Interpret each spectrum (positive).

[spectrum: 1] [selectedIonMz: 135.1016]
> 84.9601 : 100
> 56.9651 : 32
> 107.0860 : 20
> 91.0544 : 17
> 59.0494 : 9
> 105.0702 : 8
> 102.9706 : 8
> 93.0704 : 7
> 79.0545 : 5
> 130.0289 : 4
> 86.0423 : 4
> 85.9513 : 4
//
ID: Best ion formula, uncertain: C6H15O3+. Some main peaks are unassigned, so the spectrum may be mixed. The spectrum may be mixed. Elutes at 200 s. Energy setting: 35.

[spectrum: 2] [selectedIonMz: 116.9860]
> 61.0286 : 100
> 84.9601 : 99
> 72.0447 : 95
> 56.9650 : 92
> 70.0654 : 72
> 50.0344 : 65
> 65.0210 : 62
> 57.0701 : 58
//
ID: Reads as inorganic or metal-containing ion. This scan alone may not settle the call. The spectrum may be mixed. Elutes at 201 s. Energy setting: 35.

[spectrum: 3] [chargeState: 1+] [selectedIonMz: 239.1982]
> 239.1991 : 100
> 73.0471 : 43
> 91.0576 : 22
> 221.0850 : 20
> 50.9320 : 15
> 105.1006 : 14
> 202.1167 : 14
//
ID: Reads as siloxane background ion. Elutes at 202 s. Energy setting: 35.

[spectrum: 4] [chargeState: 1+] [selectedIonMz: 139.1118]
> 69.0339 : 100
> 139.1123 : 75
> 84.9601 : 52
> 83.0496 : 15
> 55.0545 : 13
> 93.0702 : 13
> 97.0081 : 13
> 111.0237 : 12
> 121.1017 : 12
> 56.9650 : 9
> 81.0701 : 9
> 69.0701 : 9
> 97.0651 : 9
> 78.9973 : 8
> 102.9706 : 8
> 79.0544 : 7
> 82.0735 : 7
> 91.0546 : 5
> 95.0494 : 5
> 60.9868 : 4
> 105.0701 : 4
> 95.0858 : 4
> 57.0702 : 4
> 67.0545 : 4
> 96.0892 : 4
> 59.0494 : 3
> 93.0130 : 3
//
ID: C9H15O+; most likely C9H14O as [M+H]+. No structure assigned. Likely class: Organooxygen compounds. Elutes at 202 s. Energy setting: 35.
Assigned peaks: m/z 55.0545 C4H7+ (C5H8O lost); m/z 69.0339 C4H5O+ (C5H10 lost); m/z 69.0701 C5H9+ (C4H6O lost); m/z 79.0544 C6H7+ (C3H8O lost); m/z 81.0701 C6H9+ (C3H6O lost); m/z 83.0496 C5H7O+ (C4H8 lost); m/z 91.0546 C7H7+ (C2H8O lost); m/z 93.0702 C7H9+ (C2H6O lost); m/z 95.0494 C6H7O+ (C3H8 lost); m/z 97.0651 C6H9O+ (C3H6 lost); m/z 121.1017 C9H13+ (H2O lost); m/z 139.1123 C9H15O+ precursor
Structure candidates for C9H14O [M+H]+, most likely first: Isophorone, CC1=CC(=O)CC(C)(C)C1: 0.49; 3,4,5-trimethylcyclohex-2-en-1-one, CC1=CC(=O)CC(C)C1C: 0.09; 3,5-dimethylcyclohept-2-en-1-one, CC1=CC(=O)CCC(C)C1: 0.05; 5-ethyl-3-methylcyclohex-2-en-1-one, CCC1CC(=O)C=C(C)C1: 0.05; none of these: 0.32

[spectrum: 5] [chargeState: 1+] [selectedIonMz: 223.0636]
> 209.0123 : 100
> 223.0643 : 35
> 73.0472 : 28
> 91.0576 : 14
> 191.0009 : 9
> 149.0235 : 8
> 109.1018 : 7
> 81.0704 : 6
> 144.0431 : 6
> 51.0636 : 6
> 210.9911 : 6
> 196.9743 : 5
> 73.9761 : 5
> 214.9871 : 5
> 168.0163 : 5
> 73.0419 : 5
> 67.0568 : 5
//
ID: Reads as metal adduct ion. Elutes at 202 s. Energy setting: 35.

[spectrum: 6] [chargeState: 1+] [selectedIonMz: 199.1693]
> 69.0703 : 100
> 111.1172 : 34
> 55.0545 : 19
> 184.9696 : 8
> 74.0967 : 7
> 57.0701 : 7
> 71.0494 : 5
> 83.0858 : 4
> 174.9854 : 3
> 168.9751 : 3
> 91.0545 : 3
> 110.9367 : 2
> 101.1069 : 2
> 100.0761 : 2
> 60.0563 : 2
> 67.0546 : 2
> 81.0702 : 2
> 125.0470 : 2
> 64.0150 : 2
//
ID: C12H23O2+; most likely C12H22O2 as [M+H]+. No structure assigned. Elutes at 202 s. Energy setting: 35.
Assigned peaks: m/z 55.0545 C4H7+ (C8H16O2 lost); m/z 57.0701 C4H9+ (C8H14O2 lost); m/z 69.0703 C5H9+ (C7H14O2 lost); m/z 71.0494 C4H7O+ (C8H16O lost); m/z 83.0858 C6H11+ (C6H12O2 lost); m/z 111.1172 C8H15+ (C4H8O2 lost)

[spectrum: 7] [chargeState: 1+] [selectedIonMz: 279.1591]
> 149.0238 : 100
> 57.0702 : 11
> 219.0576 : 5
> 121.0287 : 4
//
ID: [M+H]+ of C16H22O4; probably Dibutyl phthalate, CCCCOC(=O)c1ccccc1C(=O)OCCCC or a near isomer. Likely class: Benzene and substituted derivatives. Elutes at 202 s. Energy setting: 35.
Assigned peaks: m/z 57.0702 C4H9+; m/z 149.0238 C8H5O3+ (C8H18O lost)
Structure candidates for C16H22O4 [M+H]+, most likely first: Dibutyl phthalate, CCCCOC(=O)c1ccccc1C(=O)OCCCC: 0.82; Diisobutyl phthalate, CC(C)COC(=O)c1ccccc1C(=O)OCC(C)C: 0.06; none of these: 0.12

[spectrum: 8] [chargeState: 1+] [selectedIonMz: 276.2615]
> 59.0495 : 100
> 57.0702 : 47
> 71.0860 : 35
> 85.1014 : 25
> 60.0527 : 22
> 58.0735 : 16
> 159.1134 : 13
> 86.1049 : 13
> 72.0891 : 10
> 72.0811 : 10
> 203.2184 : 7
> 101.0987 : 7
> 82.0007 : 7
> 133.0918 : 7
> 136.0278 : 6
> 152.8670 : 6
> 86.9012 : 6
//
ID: C16H35O3+; most likely C16H34O3 as [M+H]+. No structure assigned. The selected precursor is its M+1 isotope peak. Elutes at 204 s. Energy setting: 35.

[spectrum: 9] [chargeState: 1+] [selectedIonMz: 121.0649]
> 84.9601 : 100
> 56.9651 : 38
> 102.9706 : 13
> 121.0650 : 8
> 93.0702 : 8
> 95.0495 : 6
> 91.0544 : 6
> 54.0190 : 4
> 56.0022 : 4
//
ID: Best ion formula, uncertain: C8H9O+. The call may need more than this one scan. Some main peaks are unassigned, so the spectrum may be mixed. The spectrum may be mixed. Elutes at 204 s. Energy setting: 35.

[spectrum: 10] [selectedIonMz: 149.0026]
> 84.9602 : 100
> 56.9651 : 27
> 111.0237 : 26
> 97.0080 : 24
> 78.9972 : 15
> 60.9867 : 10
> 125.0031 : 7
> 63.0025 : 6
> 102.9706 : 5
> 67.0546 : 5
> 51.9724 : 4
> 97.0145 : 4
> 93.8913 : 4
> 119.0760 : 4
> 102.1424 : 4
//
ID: Probably not a sample metabolite as such: calcium adduct ion, CaC5H5N2O+. Elutes at 204 s. Energy setting: 35.

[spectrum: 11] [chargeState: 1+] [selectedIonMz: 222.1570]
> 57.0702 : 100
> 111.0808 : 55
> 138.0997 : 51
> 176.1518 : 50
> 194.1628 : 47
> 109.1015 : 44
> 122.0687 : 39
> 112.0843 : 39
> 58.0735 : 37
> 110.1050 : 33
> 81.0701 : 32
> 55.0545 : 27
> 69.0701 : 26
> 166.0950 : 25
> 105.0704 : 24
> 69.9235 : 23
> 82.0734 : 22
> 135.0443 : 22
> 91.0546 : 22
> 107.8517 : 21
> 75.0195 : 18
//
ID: Composition C14H21O2+; not identified further. The selected precursor is its M+1 isotope peak. Elutes at 204 s. Energy setting: 35.

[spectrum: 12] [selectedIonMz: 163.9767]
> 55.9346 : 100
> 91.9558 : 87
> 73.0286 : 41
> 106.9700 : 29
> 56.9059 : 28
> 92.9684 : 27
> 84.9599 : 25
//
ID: Reads as inorganic or metal-containing ion. Elutes at 204 s. Energy setting: 35.

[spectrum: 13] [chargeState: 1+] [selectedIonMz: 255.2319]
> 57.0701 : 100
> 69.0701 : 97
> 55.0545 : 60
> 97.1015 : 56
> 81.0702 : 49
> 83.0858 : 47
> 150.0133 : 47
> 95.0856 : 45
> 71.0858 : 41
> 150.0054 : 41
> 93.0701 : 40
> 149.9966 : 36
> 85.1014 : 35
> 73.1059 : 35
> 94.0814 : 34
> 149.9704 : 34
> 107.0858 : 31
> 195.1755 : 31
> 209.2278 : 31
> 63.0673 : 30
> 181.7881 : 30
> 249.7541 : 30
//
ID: C16H31O2+; most likely C16H30O2 as [M+H]+. No structure assigned. The spectrum may be mixed. Elutes at 204 s. Energy setting: 35.
Assigned peaks: m/z 55.0545 C4H7+; m/z 57.0701 C4H9+ (C12H22O2 lost); m/z 69.0701 C5H9+ (C11H22O2 lost); m/z 71.0858 C5H11+ (C11H20O2 lost); m/z 81.0702 C6H9+ (C10H22O2 lost); m/z 83.0858 C6H11+ (C10H20O2 lost); m/z 85.1014 C6H13+ (C10H18O2 lost); m/z 93.0701 C7H9+ (C9H22O2 lost); m/z 95.0856 C7H11+ (C9H20O2 lost); m/z 97.1015 C7H13+ (C9H18O2 lost); m/z 107.0858 C8H11+ (C8H20O2 lost); m/z 195.1755 C13H23O+ (C3H8O lost); m/z 209.2278 C15H29+ (CH2O2 lost)

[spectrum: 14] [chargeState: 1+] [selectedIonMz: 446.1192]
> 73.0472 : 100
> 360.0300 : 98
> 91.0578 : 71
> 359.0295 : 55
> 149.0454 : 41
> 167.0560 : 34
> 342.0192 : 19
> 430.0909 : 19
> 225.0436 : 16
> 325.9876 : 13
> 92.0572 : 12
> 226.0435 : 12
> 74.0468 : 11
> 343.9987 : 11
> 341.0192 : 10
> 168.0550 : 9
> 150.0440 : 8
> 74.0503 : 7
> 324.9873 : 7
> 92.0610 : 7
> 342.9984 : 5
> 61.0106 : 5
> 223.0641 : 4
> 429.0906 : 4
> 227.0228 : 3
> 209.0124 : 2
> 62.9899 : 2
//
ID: Reads as siloxane background ion. Elutes at 205 s. Energy setting: 35.

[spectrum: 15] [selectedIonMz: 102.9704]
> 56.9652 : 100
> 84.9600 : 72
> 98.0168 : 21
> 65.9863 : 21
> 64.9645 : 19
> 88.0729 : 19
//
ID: Reads as inorganic or metal-containing ion. This scan alone may not settle the call. Elutes at 205 s. Energy setting: 35.

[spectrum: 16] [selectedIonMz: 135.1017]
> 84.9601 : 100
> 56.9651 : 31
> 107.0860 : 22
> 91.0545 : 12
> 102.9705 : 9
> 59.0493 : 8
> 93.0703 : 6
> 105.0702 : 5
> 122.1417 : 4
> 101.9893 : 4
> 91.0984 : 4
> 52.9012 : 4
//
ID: Best ion formula, uncertain: C6H15O3+. Some main peaks are unassigned, so the spectrum may be mixed. The spectrum may be mixed. Elutes at 206 s. Energy setting: 35.

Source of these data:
Species: Vibrio cholerae
Instrument: Thermo Fusion Orbitrap
Strain: N16961 background
Method: rp pos
Material: bacterial cells
Run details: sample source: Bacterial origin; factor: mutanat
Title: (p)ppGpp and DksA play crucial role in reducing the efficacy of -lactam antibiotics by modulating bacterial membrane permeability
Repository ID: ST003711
